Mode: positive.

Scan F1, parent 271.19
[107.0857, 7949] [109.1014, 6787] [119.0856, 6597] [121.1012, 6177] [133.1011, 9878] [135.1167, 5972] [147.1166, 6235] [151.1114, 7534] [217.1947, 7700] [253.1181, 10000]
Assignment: Fragments with one fitting formula: 151.1114 C10H15O+, 135.1167 C10H15+, 109.1014 C8H13+, 107.0857 C8H11+. RT 237 s.

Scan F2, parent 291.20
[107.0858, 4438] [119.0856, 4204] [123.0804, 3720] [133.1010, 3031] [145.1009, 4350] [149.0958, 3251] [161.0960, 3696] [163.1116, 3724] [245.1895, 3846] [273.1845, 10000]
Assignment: No annotation. RT 235 s.

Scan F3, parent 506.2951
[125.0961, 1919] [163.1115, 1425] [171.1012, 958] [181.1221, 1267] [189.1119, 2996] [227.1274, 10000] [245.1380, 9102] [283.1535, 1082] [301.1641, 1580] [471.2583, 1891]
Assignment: Fragments with one fitting formula: 163.1115 C11H15O+, 125.0961 C8H13O+. RT 237 s.

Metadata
The study covers: Homo sapiens, Felis catus
Instrument: qExactive
Preparation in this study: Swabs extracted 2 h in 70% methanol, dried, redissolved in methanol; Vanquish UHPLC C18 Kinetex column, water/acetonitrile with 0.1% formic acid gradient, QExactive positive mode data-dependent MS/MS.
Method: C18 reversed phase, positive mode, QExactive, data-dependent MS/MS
Extract: 70% methanol swab extract
Dataset: Fermentation Festival Samples GNPS
